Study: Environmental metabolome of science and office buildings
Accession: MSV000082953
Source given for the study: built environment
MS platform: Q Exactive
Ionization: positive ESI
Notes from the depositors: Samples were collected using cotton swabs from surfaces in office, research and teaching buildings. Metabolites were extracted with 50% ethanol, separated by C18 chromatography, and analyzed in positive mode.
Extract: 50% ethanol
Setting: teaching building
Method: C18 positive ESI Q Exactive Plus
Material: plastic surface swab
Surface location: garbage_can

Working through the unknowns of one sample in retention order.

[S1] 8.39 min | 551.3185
57.0701   2 [C4H9+], 59.0494   3 [C3H7O+], 67.0543   1 [C5H7+], 69.0698   1 [C5H9+], 71.0856   2 [C5H11+], 81.0698   2 [C6H9+], 83.0853   1 [C6H11+], 89.0596   2 [C4H9O2+], 93.0696   1 [C7H9+], 95.0489   1 [C6H7O+], 95.0853   2 [C7H11+], 97.1009   1 [C7H13+], 99.0438   1 [C5H7O2+], 107.0852   1 [C8H11+], 109.0645   1 [C7H9O+], 109.1010   2 [C8H13+], 123.1166   1 [C9H15+], 125.0956   1, 133.1009   1 [C10H13+], 135.1164   1 [C10H15+], 149.0963   1 [C10H13O+], 209.1156   1 [C10H18NaO3+], 283.2623   1 [C18H35O2+], 393.1872   2 [C19H30NaO7+], 421.1806   2, 427.3372   1, 449.2508   14 [C23H38NaO7+], 450.2536   2, 451.2661   3 [C23H40NaO7+], 471.3653   5, 472.3664   1, 477.2459   9 [C24H38NaO8+ (C4H10O lost)], 478.2474   1, 495.2557   3 [C24H40NaO9+ (C4H8 lost)], 509.3544   1, 551.3167   100 [C28H48NaO9+ (precursor)]
What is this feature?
Ion formula probably C28H48NaO9+. Confidence 0.64.

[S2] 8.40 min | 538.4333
57.0702   20 [C4H9+], 71.0855   21 [C5H11+], 81.0699   5 [C6H9+], 83.0855   6 [C6H11+], 85.1011   13 [C6H13+], 89.0596   70, 90.0630   5, 95.0855   4 [C7H11+], 97.1013   6 [C7H13+], 130.0862   6, 133.0859   32, 177.1119   9, 283.2629   100 [C18H35O2+], 284.2661   10
Best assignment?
[M+NH4]+ of C28H56O8; a weak lead is CCCCCCCCCCCCCCCC(=O)OCCOCCOCCOCCOCCOCCO or something close to it. A better scan would help confirm this. Confidence 0.55.
Ranked candidates for C28H56O8 [M+NH4]+: CCCCCCCCCCCCCCCC(=O)OCCOCCOCCOCCOCCOCCO 0.55; something else 0.45

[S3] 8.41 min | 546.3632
55.0546   4 [C4H7+], 57.0701   10 [C4H9+], 59.0494   6 [C3H7O+], 71.0855   6 [C5H11+], 81.0698   7 [C6H9+], 85.1011   4 [C6H13+], 89.0596   14 [C4H9O2+], 95.0492   5 [C6H7O+], 95.0854   6 [C7H11+], 99.0804   11 [C6H11O+], 107.0857   6 [C8H11+], 109.1012   5 [C8H13+], 133.0858   10 [C6H13O3+], 133.1014   5 [C10H13+], 151.0750   6 [C9H11O2+], 177.0545   21 [C10H9O3+], 179.0701   17 [C10H11O3+], 195.0648   8 [C10H11O4+], 205.0491   14 [C11H9O4+], 207.0650   20 [C11H11O4+], 223.0599   53 [C11H11O5+], 225.0763   4 [C11H13O5+], 233.0439   6 [C12H9O5+], 233.1148   6, 239.1496   4 [C10H23O6+], 241.0704   9 [C11H13O6+], 251.0547   100 [C12H11O6+], 252.0577   6, 269.0652   44 [C12H13O7+], 279.1232   10 [C15H19O5+], 297.1328   8 [C15H21O6+], 307.1178   18, 325.1278   61, 326.1317   5, 381.1906   34, 449.3845   8
Best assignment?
Ion C28H52NO9+, likely [M+NH4]+ of C28H48O9; structure open. Confidence 0.86.
